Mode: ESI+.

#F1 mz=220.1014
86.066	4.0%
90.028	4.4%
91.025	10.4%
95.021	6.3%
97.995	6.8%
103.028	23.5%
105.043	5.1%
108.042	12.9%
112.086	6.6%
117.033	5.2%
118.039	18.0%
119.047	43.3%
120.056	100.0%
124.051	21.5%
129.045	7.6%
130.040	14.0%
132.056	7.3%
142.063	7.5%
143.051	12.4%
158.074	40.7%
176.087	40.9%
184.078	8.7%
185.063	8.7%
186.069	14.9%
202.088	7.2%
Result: No confident match or formula. It comes off at 0.7 min.

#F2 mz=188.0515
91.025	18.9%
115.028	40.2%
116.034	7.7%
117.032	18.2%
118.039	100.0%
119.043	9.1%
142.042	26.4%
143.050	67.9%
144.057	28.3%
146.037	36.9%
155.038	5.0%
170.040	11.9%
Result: Precursor loses H2O to 170.040. It comes off at 0.8 min.

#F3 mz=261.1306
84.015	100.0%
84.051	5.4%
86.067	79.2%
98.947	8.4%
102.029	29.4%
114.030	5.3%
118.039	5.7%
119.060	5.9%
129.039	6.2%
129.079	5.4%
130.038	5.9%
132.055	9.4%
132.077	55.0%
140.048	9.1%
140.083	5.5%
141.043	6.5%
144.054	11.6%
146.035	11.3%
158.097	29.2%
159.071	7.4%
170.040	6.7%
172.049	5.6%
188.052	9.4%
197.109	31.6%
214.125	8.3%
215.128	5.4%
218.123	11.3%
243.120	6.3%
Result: Precursor loses HNCO to 218.123. By mass alone: 119.060 C7H7N2+. It comes off at 0.8 min.

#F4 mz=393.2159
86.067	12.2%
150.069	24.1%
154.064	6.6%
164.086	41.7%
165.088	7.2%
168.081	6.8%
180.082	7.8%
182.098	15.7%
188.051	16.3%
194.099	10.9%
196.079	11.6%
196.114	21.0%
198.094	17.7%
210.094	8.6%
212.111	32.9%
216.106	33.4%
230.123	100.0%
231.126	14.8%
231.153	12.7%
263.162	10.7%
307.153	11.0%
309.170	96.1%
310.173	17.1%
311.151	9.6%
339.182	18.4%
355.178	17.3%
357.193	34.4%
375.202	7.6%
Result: Precursor loses 2 H2O to 357.193, 3 H2O to 339.182. It comes off at 0.8 min.

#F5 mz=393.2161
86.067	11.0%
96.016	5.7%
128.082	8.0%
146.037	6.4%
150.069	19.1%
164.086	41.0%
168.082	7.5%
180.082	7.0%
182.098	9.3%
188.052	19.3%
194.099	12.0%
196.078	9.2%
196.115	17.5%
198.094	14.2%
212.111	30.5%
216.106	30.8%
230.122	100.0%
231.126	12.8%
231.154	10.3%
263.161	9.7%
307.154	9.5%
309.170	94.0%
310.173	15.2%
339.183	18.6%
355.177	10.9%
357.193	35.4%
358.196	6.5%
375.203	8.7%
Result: Precursor loses 2 H2O to 357.193, 3 H2O to 339.183. By mass alone: 168.082 C12H10N+, 128.082 C5H10N3O+. It comes off at 0.9 min.

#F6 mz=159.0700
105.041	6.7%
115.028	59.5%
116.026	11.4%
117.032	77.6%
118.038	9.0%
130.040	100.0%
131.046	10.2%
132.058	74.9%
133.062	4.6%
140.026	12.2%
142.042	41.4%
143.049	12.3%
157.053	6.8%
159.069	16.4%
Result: Precursor loses NH3 to 142.042. It comes off at 1.0 min.

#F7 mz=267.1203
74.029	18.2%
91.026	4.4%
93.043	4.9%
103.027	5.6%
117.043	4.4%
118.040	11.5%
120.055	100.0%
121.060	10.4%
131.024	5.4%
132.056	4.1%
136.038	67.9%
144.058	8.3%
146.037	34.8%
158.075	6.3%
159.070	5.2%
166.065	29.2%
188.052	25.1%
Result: By mass alone: 120.055 C6H6N3+, 118.040 C6H4N3+. Formula candidates: C10H15N6O3+ (score 0.15, explains 65%). It comes off at 1.0 min.

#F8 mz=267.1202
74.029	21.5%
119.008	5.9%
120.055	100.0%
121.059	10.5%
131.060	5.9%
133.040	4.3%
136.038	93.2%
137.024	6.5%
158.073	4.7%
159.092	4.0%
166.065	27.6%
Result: By mass alone: 131.060 C8H7N2+, 120.055 C6H6N3+. Formula candidates: C10H15N6O3+ (score 0.21, explains 59%). It comes off at 1.1 min.

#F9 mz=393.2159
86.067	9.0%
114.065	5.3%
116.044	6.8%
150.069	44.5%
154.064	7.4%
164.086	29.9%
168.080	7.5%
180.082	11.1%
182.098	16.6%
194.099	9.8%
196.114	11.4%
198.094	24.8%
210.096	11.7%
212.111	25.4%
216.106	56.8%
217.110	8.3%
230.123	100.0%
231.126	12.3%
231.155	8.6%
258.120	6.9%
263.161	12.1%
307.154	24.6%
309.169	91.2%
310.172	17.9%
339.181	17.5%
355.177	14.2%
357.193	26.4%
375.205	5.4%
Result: Precursor loses 2 H2O to 357.193. By mass alone: 114.065 C4H8N3O+. It comes off at 1.1 min.

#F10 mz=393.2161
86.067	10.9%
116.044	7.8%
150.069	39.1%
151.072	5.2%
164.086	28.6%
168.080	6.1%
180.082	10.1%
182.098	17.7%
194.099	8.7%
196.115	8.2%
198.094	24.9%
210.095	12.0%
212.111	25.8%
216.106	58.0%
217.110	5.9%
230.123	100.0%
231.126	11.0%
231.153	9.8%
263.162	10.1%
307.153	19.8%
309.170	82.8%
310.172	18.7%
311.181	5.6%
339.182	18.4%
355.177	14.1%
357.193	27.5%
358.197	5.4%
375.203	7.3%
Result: Precursor loses 2 H2O to 357.193, 3 H2O to 339.182. It comes off at 1.1 min.

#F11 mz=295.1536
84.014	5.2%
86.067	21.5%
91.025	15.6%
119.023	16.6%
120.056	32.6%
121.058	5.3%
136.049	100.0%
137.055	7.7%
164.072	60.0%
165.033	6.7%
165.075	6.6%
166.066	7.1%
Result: By mass alone: 120.056 C6H6N3+. It comes off at 1.2 min.

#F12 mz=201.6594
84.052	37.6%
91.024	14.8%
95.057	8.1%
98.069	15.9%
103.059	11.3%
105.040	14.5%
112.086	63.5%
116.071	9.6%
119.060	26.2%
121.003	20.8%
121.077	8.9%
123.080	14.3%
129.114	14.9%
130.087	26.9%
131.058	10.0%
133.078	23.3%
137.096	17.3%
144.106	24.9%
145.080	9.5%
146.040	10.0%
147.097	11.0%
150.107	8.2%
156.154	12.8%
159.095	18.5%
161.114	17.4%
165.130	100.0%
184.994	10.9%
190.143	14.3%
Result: Unknown. It comes off at 1.3 min.

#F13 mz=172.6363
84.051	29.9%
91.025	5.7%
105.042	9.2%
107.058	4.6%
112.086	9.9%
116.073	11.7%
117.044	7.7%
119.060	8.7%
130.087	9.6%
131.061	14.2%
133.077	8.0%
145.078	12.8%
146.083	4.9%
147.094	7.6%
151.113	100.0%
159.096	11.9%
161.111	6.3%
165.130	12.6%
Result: Unassigned. It comes off at 1.3 min.

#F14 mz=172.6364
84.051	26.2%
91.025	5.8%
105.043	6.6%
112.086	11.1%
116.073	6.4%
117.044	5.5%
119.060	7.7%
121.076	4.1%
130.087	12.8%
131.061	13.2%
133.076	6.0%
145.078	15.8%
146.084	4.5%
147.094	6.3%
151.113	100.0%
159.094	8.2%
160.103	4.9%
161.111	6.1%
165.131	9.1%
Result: Unassigned. It comes off at 1.4 min.

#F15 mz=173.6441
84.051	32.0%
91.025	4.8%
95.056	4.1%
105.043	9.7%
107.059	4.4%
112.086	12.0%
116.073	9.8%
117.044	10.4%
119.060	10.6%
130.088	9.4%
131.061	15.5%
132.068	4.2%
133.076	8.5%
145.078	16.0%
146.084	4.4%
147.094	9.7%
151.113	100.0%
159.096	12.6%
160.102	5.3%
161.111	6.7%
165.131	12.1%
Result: Not annotated. It comes off at 1.4 min.

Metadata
Species named by the depositors: Several mushrooms species
Acquired on: impact HD
Study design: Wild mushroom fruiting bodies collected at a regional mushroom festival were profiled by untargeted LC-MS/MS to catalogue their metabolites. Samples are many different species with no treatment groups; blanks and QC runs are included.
Extract: methanol
Setting: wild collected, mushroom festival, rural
Material: mushroom fruiting body tissue
Study: Mount Pisgah Mushrooms 2019 Samples
MassIVE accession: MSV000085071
